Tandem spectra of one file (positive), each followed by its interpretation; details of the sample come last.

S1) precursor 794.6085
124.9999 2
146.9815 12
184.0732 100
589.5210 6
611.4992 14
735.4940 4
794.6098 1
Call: C46H85NO7P+; most likely C46H84NO7P as [M+H]+. No structure assigned. Class: Glycerophospholipids. Retention 1186 s.
Peak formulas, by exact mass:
- 794.6098 C46H85NO7P+ precursor
- 611.4992 C33H72O7P+
- 589.5210 C38H69O4+
- 184.0732 C5H15NO4P+

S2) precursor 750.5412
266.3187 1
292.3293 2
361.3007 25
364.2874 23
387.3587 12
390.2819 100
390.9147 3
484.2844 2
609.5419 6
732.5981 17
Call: Best ion formula, uncertain: C43H77NO7P+. This scan alone may not settle the call. Retention 1207 s.

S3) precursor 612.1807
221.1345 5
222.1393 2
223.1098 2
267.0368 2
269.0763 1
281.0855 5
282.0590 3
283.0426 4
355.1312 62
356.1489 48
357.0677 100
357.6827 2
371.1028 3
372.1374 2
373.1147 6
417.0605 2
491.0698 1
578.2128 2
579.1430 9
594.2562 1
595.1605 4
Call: Ranked ion formulas (unconfirmed): C29H30N3O12+ (score 0.08, explains 79%). Retention 1214 s.

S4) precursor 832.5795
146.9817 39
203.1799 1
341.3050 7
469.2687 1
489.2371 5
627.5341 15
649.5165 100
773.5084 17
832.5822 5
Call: A weak lead: PC 38:4, C46H84NO8P, [M+Na]+. Retention 1225 s.
Peak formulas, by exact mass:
- 832.5822 C46H84NNaO8P+ precursor
- 773.5084 C43H75NaO8P+ loss of C3H9N
- 489.2371 C25H39NaO6P+
- 341.3050 C21H41O3+
- 146.9817 C2H5NaO4P+

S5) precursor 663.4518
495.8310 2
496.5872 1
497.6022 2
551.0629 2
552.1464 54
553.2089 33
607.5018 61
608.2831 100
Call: Ion formula C42H64O4P+; adduct and structure open. This scan alone may not settle the call. Much of the strong signal is not assigned to this ion. Retention 1251 s.

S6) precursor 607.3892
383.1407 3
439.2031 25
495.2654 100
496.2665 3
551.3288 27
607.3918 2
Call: C38H56O4P+; most likely C38H55O4P as [M+H]+. No structure assigned. Class: Organic phosphoric acids and derivatives. Retention 1253 s.
Possible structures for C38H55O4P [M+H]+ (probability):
- CC(C)(C)c1ccc(OP(=O)(Oc2ccc(C(C)(C)C)cc2C(C)(C)C)Oc2ccc(C(C)(C)C)cc2C(C)(C)C)cc1 (in silico): 16%
- (2-tert-butylphenyl) bis(2,4-ditert-butylphenyl) phosphate, CC(C)(C)c1ccc(OP(=O)(Oc2ccccc2C(C)(C)C)Oc2ccc(C(C)(C)C)cc2C(C)(C)C)c(C(C)(C)C)c1: 4%
- other: 80%
Peak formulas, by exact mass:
- 607.3918 C38H56O4P+ precursor
- 551.3288 C34H48O4P+ loss of C4H8
- 495.2654 C30H40O4P+
- 439.2031 C26H32O4P+

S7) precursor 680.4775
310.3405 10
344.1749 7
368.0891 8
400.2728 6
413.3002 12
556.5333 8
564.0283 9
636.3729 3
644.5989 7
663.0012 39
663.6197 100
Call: Best ion formula, uncertain: C42H67NO4P+. Another ion of the same compound would help confirm this. Much of the strong signal is not assigned to this ion. Retention 1253 s.

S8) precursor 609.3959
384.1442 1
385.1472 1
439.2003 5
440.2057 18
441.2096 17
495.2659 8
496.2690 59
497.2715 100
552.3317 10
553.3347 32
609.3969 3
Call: Best ion formula, uncertain: C38H56O4P+. What was isolated is the M+2 isotope of that ion. Retention 1259 s.

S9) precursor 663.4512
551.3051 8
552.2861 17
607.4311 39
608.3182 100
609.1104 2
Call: Ion formula C42H64O4P+; adduct and structure open. This scan alone may not settle the call. Much of the strong signal is not assigned to this ion. Retention 1261 s.

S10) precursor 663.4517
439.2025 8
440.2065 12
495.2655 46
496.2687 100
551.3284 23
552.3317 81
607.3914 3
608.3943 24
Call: [M+H]+ of C42H63O4P, probably Tris(2,4-di-tert-butylphenyl)phosphate, CC(C)(C)c1ccc(OP(=O)(Oc2ccc(C(C)(C)C)cc2C(C)(C)C)Oc2ccc(C(C)(C)C)cc2C(C)(C)C)c(C(C)(C)C)c1. Retention 1271 s.

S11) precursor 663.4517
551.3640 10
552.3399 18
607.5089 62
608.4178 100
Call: Ion formula C42H64O4P+; adduct and structure open. This scan alone may not settle the call. Retention 1271 s.

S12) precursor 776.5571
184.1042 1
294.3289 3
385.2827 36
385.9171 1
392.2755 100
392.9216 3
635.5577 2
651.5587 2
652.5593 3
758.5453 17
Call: Best ion formula, uncertain: C45H79NO7P+. Retention 1277 s.

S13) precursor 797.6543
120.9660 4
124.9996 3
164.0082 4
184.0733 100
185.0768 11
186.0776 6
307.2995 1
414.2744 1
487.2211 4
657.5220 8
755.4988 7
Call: Best ion formula, uncertain: C46H90N2O6P+. This scan alone may not settle the call. Retention 1279 s.
Peak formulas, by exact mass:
- 657.5220 C38H74O6P+
- 184.0733 C5H15NO4P+

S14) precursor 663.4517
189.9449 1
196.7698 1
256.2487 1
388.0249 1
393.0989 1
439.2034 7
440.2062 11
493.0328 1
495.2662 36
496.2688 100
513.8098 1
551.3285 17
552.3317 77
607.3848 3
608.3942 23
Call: [M+H]+ of C42H63O4P, probably Tris(2,4-di-tert-butylphenyl)phosphate, CC(C)(C)c1ccc(OP(=O)(Oc2ccc(C(C)(C)C)cc2C(C)(C)C)Oc2ccc(C(C)(C)C)cc2C(C)(C)C)c(C(C)(C)C)c1. Retention 1280 s.

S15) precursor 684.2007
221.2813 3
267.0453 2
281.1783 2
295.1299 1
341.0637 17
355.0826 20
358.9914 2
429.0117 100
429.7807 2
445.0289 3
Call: Likely siloxane background ion. This scan alone may not settle the call. Retention 1290 s.

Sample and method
Species: Homo sapiens
Material: plasma
Method: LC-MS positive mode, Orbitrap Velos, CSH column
Extract: modified Folch chloroform/methanol
Project: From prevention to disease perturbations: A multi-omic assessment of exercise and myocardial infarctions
